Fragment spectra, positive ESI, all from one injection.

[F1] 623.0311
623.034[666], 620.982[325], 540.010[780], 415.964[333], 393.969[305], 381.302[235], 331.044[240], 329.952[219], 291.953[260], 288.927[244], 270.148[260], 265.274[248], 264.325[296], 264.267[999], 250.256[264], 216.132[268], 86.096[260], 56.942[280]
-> Small ions: 86.096 C5H12N+. Possible markers: 86.096 (leucine or isoleucine immonium). Retention time: 9.2 min.

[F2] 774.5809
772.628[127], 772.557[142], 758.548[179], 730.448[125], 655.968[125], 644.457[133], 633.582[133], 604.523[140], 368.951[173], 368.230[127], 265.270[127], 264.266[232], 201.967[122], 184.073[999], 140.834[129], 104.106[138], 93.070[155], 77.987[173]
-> Small ions: 104.106 C5H14NO+. Retention time: 8.0 min.

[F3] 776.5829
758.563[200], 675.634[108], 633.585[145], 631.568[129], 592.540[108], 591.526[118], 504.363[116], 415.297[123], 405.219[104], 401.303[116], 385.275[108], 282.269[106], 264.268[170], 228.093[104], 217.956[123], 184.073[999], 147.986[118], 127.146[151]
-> Fragments: 758.563 C42H81NO8P+, 633.585 C41H77O4+, 631.568 C41H75O4+, 401.303 C26H41O3+, 264.268 C18H34N+, 184.073 C5H15NO4P+. A weak lead: PC 34:1;O, C42H82NO9P, [M+H]+. Retention time: 8.3 min.

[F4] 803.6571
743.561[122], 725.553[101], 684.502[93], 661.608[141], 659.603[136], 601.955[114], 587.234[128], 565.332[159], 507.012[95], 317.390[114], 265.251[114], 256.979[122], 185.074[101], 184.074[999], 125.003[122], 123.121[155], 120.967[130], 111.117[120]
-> Ion formula probably C45H92N2O7P+. A better scan would help confirm this. Retention time: 7.9 min.

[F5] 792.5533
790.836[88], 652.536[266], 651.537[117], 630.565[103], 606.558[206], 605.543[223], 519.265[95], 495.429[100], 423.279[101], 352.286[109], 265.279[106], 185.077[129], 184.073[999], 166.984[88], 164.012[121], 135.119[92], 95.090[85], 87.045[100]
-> Peaks explained: 352.286 C21H38NO3+, 184.073 C5H15NO4P+, 87.045 C4H7O2+. Ion formula probably C45H79NO8P+. Retention time: 8.5 min.

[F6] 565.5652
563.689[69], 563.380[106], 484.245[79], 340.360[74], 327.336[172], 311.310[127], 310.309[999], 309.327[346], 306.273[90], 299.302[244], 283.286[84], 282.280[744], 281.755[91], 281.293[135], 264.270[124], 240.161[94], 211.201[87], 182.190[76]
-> Tentatively N-[2-(hexadecanoylamino)ethyl]octadecanamide, CCCCCCCCCCCCCCCCCC(=O)NCCNC(=O)CCCCCCCCCCCCCCC or a related isomer (C36H72N2O2, [M+H]+). Retention time: 10.1 min.
Candidates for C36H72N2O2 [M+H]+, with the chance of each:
- N-[2-(hexadecanoylamino)ethyl]octadecanamide, CCCCCCCCCCCCCCCCCC(=O)NCCNC(=O)CCCCCCCCCCCCCCC: 0.70
- not listed: 0.30

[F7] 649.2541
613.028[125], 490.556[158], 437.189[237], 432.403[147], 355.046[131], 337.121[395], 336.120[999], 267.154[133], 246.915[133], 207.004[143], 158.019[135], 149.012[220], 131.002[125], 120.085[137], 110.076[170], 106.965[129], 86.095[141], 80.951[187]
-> Likely formula C18H19NO4 ([2M+Na]+, ion C36H38N2NaO8+). Another ion of the same compound would help confirm this. Retention time: 6.1 min.

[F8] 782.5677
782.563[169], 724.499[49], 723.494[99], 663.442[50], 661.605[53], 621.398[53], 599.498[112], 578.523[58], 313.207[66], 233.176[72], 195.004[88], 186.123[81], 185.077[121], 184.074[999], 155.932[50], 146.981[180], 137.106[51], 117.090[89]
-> Likely the lipid PC 36:4 (C44H80NO8P, [M+H]+). Retention time: 9.9 min.

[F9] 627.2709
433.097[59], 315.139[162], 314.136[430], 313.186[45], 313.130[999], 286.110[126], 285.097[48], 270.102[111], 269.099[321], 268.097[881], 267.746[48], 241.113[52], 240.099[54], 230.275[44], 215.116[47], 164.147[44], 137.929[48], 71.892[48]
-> Fragment formulas: 285.097 C13H17O7+, 268.097 C16H14NO3+. Ion formula probably C36H39N2O8+. Retention time: 5.9 min.
Candidates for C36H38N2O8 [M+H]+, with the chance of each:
- CCOC(=O)C(C1=NCCCCC1)=C(O)c1ccccc1C(=O)N1CCCCC=C1C(C(=O)OCC)=C1OC(=O)c2ccccc21: 0.19
- CCOC(=O)C(C1=CCCCCN1C(=O)c1ccccc1C(=O)C(C(=O)OCC)C1=NCCCCC1)=C1OC(=O)c2ccccc21: 0.10
- not listed: 0.71

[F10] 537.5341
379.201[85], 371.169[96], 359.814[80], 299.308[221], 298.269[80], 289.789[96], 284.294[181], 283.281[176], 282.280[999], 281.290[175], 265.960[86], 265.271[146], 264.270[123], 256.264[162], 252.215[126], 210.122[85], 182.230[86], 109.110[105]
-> Ion formula probably C34H69N2O2+. Retention time: 9.9 min.
Candidates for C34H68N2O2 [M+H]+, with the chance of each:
- N-[2-(hexadecanoylamino)ethyl]hexadecanamide, CCCCCCCCCCCCCCCC(=O)NCCNC(=O)CCCCCCCCCCCCCCC: 0.20
- 2-hexyl-N-[2-(2-hexyldecanoylamino)ethyl]decanamide, CCCCCCCCC(CCCCCC)C(=O)NCCNC(=O)C(CCCCCC)CCCCCCCC: 0.03
- not listed: 0.77

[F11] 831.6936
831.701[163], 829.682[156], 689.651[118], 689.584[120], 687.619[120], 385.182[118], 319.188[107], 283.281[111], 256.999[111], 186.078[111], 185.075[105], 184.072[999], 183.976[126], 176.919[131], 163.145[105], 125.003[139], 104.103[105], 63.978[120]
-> Likely the lipid SM 42:1;O3 (C47H95N2O7P, [M+H]+). Retention time: 7.8 min.

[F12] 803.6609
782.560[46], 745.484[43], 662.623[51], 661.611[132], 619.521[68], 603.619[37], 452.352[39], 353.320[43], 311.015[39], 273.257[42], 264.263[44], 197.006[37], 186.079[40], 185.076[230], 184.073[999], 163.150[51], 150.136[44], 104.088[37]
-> Assigned ions: 662.623 C39H85NO4P+, 353.320 C26H41+, 273.257 C20H33+, 184.073 C5H15NO4P+. A weak lead: SM 40:1;O3, C45H91N2O7P, [M+H]+. Retention time: 8.9 min.

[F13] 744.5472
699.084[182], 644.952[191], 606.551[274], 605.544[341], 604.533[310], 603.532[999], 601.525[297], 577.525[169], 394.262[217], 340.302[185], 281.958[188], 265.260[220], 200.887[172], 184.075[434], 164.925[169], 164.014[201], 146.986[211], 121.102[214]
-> Neutral losses: C2H8NO4P to 603.532. Small ions: 121.102 C9H13+. Retention time: 7.3 min.

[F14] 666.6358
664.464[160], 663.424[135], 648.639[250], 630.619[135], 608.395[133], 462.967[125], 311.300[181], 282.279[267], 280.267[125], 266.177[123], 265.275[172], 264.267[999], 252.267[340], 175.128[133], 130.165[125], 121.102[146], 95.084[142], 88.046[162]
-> Peaks explained: 282.279 C18H36NO+, 264.267 C18H34N+, 252.267 C17H34N+, 121.102 C9H13+. A weak lead: Cer 42:1;O3, C42H83NO4, [M+H]+. Some main peaks are unassigned, so the spectrum may be mixed. Retention time: 10.1 min.

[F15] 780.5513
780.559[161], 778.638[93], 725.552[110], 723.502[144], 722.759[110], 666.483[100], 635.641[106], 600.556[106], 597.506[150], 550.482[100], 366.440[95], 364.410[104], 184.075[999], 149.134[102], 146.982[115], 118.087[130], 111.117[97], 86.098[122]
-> Ion formula probably C44H79NO8P+. Retention time: 8.6 min.

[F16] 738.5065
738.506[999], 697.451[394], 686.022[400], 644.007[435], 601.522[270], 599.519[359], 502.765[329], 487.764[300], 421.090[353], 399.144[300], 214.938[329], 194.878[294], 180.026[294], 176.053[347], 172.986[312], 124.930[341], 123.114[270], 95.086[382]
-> Ion formula probably C41H73NO8P+. Retention time: 6.2 min.

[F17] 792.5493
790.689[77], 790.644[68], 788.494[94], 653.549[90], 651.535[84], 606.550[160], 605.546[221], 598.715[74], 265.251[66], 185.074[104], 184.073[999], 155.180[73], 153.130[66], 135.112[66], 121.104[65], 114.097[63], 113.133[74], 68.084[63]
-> Ion formula probably C45H79NO8P+. Retention time: 8.9 min.

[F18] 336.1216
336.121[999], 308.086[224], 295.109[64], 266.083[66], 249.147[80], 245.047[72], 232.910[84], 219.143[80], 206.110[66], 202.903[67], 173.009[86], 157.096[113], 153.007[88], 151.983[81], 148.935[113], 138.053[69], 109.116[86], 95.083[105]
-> Composition C18H19NNaO4+; not identified further. A better scan would help confirm this. Retention time: 5.9 min.

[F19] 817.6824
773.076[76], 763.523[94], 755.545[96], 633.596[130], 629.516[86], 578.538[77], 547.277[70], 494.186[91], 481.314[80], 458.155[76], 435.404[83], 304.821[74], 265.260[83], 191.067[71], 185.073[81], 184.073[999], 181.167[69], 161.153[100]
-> Peaks explained: 184.073 C5H15NO4P+, 161.153 C9H21O2+. Likely the lipid PC O-38:2 (C46H90NO7P, [M+NH4]+). Retention time: 8.0 min.

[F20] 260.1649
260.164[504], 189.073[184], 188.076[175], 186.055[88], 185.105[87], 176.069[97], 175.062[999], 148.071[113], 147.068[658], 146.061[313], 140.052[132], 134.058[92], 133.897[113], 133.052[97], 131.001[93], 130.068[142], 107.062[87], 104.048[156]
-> [M+H]+ of C16H21NO2; best candidate, uncertain: 2-heptyl-3-hydroxy-4(1H)-Quinolone, CCCCCCCc1nc2ccccc2c(O)c1O. Retention time: 8.6 min.
Candidates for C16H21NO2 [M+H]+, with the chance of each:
- 2-heptyl-3-hydroxy-4(1H)-Quinolone, CCCCCCCc1nc2ccccc2c(O)c1O: 0.58
- not listed: 0.42

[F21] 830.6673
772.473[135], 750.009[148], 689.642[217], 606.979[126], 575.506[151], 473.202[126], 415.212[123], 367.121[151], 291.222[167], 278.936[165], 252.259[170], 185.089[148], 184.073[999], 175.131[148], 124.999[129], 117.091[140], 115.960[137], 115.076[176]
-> Ion formula probably C47H93NO8P+. Retention time: 6.9 min.

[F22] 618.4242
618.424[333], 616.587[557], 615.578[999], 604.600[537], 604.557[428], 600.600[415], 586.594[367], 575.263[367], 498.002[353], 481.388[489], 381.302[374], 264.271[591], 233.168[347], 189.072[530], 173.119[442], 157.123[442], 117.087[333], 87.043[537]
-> Small ions: 157.123 C9H17O2+, 87.043 C4H7O2+. Retention time: 9.4 min.

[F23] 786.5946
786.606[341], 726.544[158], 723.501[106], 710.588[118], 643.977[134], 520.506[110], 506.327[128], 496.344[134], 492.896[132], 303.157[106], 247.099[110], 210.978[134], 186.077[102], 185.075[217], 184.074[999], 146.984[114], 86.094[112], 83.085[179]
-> Composition C44H85NO8P+; not identified further. A better scan would help confirm this. Retention time: 7.5 min.

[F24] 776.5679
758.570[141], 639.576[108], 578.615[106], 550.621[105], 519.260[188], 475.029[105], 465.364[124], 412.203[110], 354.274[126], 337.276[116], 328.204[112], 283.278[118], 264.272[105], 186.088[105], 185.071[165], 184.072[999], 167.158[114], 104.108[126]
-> Small ions: 104.108 C5H14NO+. Retention time: 8.2 min.

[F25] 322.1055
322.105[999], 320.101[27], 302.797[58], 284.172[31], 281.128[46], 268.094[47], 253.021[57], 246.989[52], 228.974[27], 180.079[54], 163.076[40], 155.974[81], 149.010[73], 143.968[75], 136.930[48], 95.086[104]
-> Composition C17H17NNaO4+; not identified further. Another ion of the same compound would help confirm this. Retention time: 5.5 min.

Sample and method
Acquired on: maXis
Preparation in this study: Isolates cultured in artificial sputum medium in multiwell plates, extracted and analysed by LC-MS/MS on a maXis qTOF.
Run type: pooled QC
Project: CF Strains ASM Media
